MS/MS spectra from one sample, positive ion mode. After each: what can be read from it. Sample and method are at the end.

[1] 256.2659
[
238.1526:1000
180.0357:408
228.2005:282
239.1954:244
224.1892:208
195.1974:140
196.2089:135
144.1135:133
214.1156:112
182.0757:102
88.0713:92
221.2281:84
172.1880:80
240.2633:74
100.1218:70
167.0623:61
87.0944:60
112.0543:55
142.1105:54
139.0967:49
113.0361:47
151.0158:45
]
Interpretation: Tentative composition C16H34NO+. Much of the strong signal is not assigned to this ion. RT = 5324 s

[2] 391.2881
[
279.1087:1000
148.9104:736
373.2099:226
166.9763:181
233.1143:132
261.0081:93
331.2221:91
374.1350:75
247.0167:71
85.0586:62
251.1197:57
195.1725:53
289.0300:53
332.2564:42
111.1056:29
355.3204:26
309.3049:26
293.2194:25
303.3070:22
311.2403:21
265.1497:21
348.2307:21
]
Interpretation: Tentative composition C24H39O4+. Much of the strong signal is not assigned to this ion. RT = 5356 s

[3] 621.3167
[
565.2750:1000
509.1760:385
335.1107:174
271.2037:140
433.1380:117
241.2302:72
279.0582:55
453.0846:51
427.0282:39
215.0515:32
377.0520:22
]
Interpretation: The ion is C33H51O7P2+. A better scan would help confirm this. Much of the strong signal is not assigned to this ion. RT = 5338 s

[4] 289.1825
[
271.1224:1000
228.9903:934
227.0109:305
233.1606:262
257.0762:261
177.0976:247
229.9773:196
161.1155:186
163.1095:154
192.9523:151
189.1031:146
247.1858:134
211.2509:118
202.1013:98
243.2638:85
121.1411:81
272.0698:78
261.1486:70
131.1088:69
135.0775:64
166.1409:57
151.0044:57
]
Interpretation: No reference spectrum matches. No confident formula. RT = 5368 s

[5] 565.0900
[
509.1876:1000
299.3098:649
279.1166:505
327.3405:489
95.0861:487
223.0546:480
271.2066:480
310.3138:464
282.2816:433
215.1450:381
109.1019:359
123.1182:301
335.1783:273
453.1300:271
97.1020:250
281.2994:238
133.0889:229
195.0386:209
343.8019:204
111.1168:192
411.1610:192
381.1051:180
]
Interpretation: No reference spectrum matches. No confident formula. Small ions: 123.1182 C9H15+, 109.1019 C8H13+, 97.1020 C7H13+, 95.0861 C7H11+. RT = 5286 s

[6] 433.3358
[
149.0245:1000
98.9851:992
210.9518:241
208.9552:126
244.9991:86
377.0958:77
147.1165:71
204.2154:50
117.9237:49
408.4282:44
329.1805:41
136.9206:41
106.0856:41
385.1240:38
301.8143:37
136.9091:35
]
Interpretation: Tentative composition C27H45O4+. RT = 5243 s

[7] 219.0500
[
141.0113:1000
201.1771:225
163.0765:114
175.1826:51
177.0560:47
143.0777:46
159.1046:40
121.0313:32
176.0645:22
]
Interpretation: Tentative composition C12H11O2S+. A better scan would help confirm this. Much of the strong signal is not assigned to this ion. RT = 5230 s

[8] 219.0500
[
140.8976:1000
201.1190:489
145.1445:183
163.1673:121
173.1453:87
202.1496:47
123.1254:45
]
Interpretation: Tentative composition C12H11O2S+. A better scan would help confirm this. Much of the strong signal is not assigned to this ion. RT = 5297 s

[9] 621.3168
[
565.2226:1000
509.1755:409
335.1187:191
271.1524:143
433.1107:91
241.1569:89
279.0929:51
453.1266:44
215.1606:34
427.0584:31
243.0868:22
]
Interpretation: The ion is C33H51O7P2+. A better scan would help confirm this. Much of the strong signal is not assigned to this ion. RT = 5204 s

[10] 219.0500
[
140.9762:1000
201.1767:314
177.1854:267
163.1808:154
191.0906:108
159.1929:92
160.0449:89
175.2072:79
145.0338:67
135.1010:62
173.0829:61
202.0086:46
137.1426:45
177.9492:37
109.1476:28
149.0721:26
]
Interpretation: Tentative composition C12H11O2S+. A better scan would help confirm this. Much of the strong signal is not assigned to this ion. RT = 5231 s

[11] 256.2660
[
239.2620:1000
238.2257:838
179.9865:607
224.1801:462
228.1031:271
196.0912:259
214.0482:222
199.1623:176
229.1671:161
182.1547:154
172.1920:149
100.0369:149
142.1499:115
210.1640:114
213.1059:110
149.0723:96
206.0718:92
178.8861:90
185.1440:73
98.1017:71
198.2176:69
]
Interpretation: Tentative composition C16H34NO+. Much of the strong signal is not assigned to this ion. RT = 5390 s

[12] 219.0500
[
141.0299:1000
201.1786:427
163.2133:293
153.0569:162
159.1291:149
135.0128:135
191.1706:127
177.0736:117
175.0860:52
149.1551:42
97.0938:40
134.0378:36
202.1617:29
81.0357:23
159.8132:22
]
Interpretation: Tentative composition C12H11O2S+. A better scan would help confirm this. Much of the strong signal is not assigned to this ion. RT = 5299 s

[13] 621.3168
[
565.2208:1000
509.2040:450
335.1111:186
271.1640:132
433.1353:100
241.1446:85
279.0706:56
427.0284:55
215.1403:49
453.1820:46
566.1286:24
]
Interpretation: The ion is C33H51O7P2+. A better scan would help confirm this. Much of the strong signal is not assigned to this ion. RT = 5205 s

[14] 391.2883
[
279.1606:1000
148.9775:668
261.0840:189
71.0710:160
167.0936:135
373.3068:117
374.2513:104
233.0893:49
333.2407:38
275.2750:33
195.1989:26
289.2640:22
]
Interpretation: C24H39O4+; most likely C24H38O4 as [M+H]+. No structure assigned. Much of the strong signal is not assigned to this ion. RT = 5222 s

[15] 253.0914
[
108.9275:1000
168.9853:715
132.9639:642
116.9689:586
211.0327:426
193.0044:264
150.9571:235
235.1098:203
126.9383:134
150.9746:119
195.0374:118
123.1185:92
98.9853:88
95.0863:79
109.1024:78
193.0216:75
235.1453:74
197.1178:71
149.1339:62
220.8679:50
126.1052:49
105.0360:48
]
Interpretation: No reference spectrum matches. No confident formula. Small ions: 149.1339 C11H17+, 109.1024 C8H13+, 95.0863 C7H11+. RT = 5344 s

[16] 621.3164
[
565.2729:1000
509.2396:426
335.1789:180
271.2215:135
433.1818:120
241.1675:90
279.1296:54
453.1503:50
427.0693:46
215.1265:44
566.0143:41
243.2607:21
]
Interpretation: The ion is C33H51O7P2+. A better scan would help confirm this. Much of the strong signal is not assigned to this ion. RT = 5271 s

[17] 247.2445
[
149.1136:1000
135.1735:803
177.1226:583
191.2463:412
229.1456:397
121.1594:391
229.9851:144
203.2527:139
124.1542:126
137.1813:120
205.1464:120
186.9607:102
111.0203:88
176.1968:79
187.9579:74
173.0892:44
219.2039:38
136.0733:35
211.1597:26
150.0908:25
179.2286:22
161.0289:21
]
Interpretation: The ion is C18H31+. A better scan would help confirm this. Much of the strong signal is not assigned to this ion. RT = 5359 s

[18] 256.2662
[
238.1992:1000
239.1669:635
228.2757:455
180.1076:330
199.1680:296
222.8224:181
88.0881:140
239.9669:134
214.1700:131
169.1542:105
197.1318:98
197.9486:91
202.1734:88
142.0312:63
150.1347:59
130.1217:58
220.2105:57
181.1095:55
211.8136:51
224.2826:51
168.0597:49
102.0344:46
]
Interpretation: Tentative composition C16H34NO+. Possibly formed in the source. Much of the strong signal is not assigned to this ion. RT = 5255 s

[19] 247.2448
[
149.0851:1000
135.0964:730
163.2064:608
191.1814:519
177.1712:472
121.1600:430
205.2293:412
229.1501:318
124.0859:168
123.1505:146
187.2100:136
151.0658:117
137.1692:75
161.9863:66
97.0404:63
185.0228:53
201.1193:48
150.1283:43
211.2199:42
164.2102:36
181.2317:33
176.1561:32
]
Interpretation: The ion is C18H31+. A better scan would help confirm this. Much of the strong signal is not assigned to this ion. RT = 5249 s

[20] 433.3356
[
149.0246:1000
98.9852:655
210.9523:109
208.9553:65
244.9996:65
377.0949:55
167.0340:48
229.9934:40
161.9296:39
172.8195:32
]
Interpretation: Tentative composition C27H45O4+. Confidence 0.58. RT = 5310 s.
Assigned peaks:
m/z 149.0246 C8H5O3+
Candidates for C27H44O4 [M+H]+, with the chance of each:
2-O-decyl 1-O-nonyl benzene-1,2-dicarboxylate, CCCCCCCCCCOC(=O)c1ccccc1C(=O)OCCCCCCCCC 0.16
not listed 0.84

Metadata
Source: Mus musculus
Acquired on: LTQ Orbitrap Velos
Preparation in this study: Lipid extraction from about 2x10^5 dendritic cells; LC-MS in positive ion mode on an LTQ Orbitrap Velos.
Sample: treatment: mock inoculum; time: 24 h; method: lipidomics, positive mode, LTQ Orbitrap Velos; material: dendritic cells
Study: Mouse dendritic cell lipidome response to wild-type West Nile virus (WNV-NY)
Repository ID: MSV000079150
